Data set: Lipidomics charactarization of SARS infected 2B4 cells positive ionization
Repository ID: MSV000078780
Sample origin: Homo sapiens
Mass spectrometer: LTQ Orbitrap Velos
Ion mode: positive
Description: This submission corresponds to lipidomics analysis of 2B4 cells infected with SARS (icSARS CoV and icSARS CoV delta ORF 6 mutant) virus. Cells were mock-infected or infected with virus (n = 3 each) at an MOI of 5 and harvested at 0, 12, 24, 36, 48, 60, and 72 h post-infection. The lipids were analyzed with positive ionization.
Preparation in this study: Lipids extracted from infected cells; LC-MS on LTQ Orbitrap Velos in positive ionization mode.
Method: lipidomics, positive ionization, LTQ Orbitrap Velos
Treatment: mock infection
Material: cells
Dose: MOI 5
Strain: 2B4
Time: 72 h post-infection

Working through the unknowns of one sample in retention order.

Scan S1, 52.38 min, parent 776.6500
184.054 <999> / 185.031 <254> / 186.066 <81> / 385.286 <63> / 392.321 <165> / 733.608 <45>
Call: Tentative composition C44H91NO7P+. A better scan would help confirm this. Some main peaks are unassigned, so the spectrum may be mixed.

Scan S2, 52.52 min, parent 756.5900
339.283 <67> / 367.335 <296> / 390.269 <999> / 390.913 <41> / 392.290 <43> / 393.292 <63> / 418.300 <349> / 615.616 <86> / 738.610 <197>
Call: Tentative composition C43H83NO7P+. Class: Glycerophospholipids.
Peak assignments: 367.335 C27H43+

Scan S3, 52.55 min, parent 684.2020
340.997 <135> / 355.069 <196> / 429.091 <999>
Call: Likely siloxane background ion. A better scan would help confirm this.

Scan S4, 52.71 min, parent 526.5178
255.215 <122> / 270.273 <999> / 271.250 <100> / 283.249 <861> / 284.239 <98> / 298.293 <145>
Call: The ion is C33H68NO3+. A better scan would help confirm this.

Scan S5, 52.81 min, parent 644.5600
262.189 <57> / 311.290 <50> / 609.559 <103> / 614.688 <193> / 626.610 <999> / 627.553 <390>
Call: Tentative composition C41H74NO4+. A better scan would help confirm this. Some main peaks are unassigned, so the spectrum may be mixed.

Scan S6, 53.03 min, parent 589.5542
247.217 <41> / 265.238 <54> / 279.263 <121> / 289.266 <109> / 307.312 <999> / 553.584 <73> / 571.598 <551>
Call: The ion is C39H73O3+. A better scan would help confirm this. Some main peaks are unassigned, so the spectrum may be mixed.

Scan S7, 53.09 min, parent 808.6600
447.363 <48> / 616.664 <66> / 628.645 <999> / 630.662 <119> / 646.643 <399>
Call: The ion is C48H90NO8+. A better scan would help confirm this.

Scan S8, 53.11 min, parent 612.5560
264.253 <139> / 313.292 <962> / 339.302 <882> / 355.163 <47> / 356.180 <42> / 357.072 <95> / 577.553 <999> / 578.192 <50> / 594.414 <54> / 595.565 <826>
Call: The ion is C37H74NO5+. A better scan would help confirm this. Some main peaks are unassigned, so the spectrum may be mixed.

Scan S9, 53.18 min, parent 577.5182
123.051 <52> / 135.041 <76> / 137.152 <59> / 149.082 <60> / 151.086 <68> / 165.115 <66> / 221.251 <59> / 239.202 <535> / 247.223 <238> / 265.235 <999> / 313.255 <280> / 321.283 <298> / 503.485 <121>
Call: The ion is C37H69O4+. A better scan would help confirm this.

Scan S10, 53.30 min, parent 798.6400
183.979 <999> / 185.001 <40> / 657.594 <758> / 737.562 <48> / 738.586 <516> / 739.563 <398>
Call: Tentative composition C46H89NO7P+. A better scan would help confirm this.
Peak assignments: 739.563 C43H80O7P+ | 657.594 C40H82O4P+

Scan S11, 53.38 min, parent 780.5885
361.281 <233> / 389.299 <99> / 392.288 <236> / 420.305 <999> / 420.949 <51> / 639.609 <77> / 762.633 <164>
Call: The ion is C45H83NO7P+. A better scan would help confirm this.

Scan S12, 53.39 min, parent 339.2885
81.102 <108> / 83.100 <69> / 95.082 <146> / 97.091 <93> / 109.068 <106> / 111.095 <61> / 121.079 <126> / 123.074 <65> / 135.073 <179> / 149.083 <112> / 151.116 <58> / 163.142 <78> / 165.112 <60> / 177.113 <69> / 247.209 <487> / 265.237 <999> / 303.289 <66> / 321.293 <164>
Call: The ion is C21H39O3+. A better scan would help confirm this. Some main peaks are unassigned, so the spectrum may be mixed.

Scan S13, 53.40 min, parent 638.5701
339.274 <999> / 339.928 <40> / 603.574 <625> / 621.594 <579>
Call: Tentative composition C39H76NO5+. Some main peaks are unassigned, so the spectrum may be mixed.

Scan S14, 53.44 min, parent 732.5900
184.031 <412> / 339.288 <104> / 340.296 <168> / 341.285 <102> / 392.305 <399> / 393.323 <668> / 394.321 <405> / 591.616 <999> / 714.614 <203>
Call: Tentative composition C41H83NO7P+. A better scan would help confirm this.
Peak assignments: 341.285 C24H37O+ | 339.288 C21H39O3+

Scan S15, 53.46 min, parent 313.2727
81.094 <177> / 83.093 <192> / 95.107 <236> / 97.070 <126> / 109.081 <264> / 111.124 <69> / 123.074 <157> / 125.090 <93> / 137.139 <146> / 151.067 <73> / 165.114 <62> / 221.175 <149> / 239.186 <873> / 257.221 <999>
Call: The ion is C19H37O3+. A better scan would help confirm this. Some main peaks are unassigned, so the spectrum may be mixed.

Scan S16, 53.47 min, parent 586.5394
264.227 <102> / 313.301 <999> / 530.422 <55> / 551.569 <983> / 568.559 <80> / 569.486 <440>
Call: The ion is C35H72NO5+. A better scan would help confirm this. Some main peaks are unassigned, so the spectrum may be mixed.

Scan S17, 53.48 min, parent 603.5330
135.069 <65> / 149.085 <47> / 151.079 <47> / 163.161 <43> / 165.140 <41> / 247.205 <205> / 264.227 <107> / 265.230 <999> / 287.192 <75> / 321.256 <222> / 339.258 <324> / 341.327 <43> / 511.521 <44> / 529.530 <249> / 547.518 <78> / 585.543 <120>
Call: Tentative composition C39H71O4+. Some main peaks are unassigned, so the spectrum may be mixed.

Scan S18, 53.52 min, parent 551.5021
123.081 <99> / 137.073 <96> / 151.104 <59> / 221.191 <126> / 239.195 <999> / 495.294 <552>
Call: The ion is C35H67O4+. A better scan would help confirm this.

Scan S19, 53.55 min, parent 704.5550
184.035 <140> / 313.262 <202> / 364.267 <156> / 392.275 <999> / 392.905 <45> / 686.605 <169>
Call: Tentative composition C39H79NO7P+. A better scan would help confirm this.

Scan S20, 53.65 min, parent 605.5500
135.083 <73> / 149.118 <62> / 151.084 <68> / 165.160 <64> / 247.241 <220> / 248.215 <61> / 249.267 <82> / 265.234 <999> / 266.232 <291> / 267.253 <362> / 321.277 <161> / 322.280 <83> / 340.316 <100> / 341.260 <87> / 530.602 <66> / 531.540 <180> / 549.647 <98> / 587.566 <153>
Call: Tentative composition C39H73O4+.

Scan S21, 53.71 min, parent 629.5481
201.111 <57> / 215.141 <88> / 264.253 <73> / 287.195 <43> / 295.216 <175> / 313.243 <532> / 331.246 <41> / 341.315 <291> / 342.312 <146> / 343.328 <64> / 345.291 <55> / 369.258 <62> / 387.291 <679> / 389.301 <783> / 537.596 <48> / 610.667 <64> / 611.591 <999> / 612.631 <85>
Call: The ion is C41H73O4+. A better scan would help confirm this. Some main peaks are unassigned, so the spectrum may be mixed.

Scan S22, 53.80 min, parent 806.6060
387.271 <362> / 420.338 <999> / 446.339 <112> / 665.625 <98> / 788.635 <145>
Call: The ion is C47H85NO7P+. Class: Glycerophospholipids. A better scan would help confirm this.
Peak assignments: 665.625 C46H81O2+ | 446.339 C24H49NO4P+

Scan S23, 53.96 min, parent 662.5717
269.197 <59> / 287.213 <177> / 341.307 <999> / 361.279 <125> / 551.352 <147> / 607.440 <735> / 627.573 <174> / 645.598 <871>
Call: Tentative composition C41H76NO5+. Some main peaks are unassigned, so the spectrum may be mixed.

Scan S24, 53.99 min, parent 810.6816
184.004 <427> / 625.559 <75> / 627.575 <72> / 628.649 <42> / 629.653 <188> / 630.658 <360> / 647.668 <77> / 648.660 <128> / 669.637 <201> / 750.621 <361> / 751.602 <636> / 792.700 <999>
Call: Tentative composition C48H92NO8+. A better scan would help confirm this.

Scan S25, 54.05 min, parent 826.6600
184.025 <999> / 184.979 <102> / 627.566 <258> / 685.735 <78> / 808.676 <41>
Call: Tentative composition C48H91NO7P+. The selected precursor is its M+2 isotope peak.
